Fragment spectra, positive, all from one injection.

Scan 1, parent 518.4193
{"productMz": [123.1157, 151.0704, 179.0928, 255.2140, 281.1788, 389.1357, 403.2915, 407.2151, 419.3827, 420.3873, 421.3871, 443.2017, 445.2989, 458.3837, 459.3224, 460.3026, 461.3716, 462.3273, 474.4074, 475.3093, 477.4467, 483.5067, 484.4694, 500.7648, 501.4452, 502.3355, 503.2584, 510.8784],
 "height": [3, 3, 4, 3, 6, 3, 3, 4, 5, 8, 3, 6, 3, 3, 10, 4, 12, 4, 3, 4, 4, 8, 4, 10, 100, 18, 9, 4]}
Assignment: Best ion formula, uncertain: C32H56NO4+. Some main peaks are unassigned, so the spectrum may be mixed. Eluted at 75.0 min.

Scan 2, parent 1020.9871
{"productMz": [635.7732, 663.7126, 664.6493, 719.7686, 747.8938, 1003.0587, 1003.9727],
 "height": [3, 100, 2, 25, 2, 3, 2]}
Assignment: Best ion formula, uncertain: C65H130NO6+. Eluted at 75.2 min.

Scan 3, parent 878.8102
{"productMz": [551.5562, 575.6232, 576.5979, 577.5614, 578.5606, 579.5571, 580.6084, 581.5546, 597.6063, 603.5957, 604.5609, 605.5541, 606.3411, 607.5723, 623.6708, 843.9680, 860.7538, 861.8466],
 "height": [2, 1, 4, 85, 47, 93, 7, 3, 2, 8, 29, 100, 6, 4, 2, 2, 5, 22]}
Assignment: Best ion formula, uncertain: C55H106NO6+. What was isolated is the M+2 isotope of that ion. Eluted at 75.4 min.

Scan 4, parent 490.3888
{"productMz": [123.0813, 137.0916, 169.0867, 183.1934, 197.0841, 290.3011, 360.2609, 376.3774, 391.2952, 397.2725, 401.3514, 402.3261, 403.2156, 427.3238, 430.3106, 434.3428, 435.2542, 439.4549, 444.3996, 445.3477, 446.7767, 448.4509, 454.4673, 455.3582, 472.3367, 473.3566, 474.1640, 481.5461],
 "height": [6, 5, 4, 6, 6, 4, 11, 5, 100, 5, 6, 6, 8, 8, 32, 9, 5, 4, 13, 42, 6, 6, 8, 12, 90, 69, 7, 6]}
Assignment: Best ion formula, uncertain: C30H52NO4+. Eluted at 75.5 min.

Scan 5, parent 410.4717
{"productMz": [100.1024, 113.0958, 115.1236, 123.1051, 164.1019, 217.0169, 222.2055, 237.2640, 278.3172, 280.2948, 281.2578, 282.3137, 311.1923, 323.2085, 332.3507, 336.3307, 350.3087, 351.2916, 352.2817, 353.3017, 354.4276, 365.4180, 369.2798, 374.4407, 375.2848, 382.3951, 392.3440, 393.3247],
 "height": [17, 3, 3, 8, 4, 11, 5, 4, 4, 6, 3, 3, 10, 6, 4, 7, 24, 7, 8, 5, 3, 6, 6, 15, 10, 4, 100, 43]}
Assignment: Best ion formula, uncertain: C28H60N+. Some main peaks are unassigned, so the spectrum may be mixed. Eluted at 75.6 min.

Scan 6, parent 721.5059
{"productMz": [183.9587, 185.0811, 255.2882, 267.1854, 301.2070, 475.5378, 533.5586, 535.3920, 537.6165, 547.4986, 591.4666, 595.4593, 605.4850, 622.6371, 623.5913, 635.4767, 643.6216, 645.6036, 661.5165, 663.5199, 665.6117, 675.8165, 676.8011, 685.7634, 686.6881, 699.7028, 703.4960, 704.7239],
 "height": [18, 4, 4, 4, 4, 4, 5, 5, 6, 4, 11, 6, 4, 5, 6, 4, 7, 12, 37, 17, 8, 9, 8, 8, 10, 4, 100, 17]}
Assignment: Neutral losses: H2O to 703.4960. Tentative formulas, best first: C44H70N2O4P+ (score 0.09, explains 44%). Eluted at 75.8 min.

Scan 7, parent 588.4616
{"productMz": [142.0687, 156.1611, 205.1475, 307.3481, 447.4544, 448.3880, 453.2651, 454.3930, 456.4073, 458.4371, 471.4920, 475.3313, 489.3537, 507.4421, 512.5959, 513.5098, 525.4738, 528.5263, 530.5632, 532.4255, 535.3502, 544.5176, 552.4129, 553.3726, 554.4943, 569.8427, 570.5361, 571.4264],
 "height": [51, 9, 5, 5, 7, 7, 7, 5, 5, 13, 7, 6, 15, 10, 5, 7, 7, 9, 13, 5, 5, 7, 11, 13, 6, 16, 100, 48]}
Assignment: Best ion formula, uncertain: C36H62NO5+. Eluted at 75.9 min.

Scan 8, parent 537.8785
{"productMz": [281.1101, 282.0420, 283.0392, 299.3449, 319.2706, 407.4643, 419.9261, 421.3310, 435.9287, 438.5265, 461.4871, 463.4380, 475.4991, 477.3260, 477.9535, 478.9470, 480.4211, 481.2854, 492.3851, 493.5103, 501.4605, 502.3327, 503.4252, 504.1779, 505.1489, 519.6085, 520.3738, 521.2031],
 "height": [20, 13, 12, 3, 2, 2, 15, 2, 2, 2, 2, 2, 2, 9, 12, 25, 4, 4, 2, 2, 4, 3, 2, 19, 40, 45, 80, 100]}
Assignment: Likely inorganic or metal-containing ion. This scan alone may not settle the call. Eluted at 75.9 min.

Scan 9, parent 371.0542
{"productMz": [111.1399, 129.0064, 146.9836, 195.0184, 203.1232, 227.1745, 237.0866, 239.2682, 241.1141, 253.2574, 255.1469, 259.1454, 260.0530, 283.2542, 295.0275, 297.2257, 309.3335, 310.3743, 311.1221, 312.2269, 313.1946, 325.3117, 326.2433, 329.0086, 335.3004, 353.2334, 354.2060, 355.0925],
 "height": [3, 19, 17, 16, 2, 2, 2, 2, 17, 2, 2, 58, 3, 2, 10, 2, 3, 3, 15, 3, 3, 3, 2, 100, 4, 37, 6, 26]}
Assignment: Likely metal adduct ion. This scan alone may not settle the call. Eluted at 75.9 min.

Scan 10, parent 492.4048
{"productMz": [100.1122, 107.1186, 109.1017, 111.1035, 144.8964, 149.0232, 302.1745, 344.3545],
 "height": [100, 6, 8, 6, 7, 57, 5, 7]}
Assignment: Low-mass fragments fit 109.1017 C8H13+, 100.1122 C6H14N+. Eluted at 76.0 min.

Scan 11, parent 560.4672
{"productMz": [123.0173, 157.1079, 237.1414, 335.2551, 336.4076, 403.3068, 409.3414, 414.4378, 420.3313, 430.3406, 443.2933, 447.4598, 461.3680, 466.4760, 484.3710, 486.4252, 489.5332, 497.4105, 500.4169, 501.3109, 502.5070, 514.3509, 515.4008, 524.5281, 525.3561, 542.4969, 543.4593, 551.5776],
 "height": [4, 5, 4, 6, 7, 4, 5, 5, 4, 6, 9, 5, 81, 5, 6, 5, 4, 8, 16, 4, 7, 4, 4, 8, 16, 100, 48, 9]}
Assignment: Best ion formula, uncertain: C35H62NO4+. This scan alone may not settle the call. Eluted at 76.0 min.

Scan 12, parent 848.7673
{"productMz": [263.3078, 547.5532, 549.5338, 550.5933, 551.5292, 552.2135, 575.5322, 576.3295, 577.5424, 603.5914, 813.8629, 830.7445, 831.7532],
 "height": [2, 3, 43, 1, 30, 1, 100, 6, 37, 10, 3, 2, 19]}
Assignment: The ion is C53H102NO6+. This scan alone may not settle the call. Eluted at 76.1 min.

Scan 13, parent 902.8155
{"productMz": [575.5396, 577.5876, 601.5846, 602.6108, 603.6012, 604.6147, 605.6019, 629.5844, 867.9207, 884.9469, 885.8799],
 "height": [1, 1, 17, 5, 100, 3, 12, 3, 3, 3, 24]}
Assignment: Best ion formula, uncertain: C57H108NO6+. Some main peaks are unassigned, so the spectrum may be mixed. Eluted at 76.3 min.

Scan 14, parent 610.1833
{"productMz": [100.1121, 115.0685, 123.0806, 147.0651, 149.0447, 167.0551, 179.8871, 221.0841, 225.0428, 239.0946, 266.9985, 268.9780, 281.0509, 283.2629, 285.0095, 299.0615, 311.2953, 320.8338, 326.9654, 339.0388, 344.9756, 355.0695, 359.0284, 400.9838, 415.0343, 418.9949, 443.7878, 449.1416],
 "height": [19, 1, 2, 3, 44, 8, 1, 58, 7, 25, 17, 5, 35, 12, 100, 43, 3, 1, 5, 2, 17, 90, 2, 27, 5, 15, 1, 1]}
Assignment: Low-mass fragments fit 149.0447 C5H9O5+, 100.1121 C6H14N+. Eluted at 76.4 min.

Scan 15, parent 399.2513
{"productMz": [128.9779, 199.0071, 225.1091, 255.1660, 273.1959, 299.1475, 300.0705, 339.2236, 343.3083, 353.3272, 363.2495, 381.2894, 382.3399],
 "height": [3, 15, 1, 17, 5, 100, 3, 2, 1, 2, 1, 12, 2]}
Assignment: The ion is C18H40O7P+. This scan alone may not settle the call. Some main peaks are unassigned, so the spectrum may be mixed. Eluted at 76.5 min.

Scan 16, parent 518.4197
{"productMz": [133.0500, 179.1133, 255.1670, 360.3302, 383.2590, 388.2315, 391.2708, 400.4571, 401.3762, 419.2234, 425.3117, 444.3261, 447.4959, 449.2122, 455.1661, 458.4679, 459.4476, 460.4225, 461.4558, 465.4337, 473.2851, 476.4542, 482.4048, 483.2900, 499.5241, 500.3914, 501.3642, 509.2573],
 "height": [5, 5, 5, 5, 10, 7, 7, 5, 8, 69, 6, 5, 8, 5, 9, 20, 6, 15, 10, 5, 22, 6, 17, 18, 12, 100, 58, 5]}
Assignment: Best ion formula, uncertain: C32H56NO4+. Some main peaks are unassigned, so the spectrum may be mixed. Eluted at 76.7 min.

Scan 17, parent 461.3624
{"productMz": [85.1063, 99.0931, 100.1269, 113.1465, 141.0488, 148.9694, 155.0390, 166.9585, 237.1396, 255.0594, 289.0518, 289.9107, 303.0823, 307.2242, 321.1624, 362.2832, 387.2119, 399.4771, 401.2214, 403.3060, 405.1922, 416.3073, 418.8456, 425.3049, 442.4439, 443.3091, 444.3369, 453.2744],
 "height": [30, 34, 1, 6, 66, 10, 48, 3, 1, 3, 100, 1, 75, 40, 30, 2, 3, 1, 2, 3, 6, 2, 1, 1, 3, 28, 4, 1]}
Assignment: The ion is C29H49O4+. This scan alone may not settle the call. Some main peaks are unassigned, so the spectrum may be mixed. Eluted at 76.8 min.

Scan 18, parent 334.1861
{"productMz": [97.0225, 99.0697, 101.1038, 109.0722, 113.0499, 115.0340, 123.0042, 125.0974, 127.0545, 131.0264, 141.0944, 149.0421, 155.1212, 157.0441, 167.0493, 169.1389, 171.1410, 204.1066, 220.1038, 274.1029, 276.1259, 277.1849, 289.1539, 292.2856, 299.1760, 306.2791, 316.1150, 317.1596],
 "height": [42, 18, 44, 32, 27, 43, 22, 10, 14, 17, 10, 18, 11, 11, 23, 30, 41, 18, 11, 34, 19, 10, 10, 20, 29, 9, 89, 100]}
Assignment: Neutral losses: NH3 to 317.1596. Low-mass fragments fit 127.0545 C10H7+. Eluted at 77.1 min.

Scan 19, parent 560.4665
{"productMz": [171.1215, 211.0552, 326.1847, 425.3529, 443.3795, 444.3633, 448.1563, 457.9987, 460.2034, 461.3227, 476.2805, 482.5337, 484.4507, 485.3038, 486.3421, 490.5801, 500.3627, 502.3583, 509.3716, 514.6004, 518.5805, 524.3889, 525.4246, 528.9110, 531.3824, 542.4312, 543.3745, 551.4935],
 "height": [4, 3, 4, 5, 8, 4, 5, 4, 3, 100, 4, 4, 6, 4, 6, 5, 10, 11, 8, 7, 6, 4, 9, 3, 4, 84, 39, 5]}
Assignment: Best ion formula, uncertain: C35H62NO4+. This scan alone may not settle the call. Eluted at 77.1 min.

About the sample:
Organism or sample type: Mus musculus
Mass spectrometer: LTQ Orbitrap Velos Pro
Treatment: mock inoculation (PBS)
Time: 1 days
Material: lung
Method: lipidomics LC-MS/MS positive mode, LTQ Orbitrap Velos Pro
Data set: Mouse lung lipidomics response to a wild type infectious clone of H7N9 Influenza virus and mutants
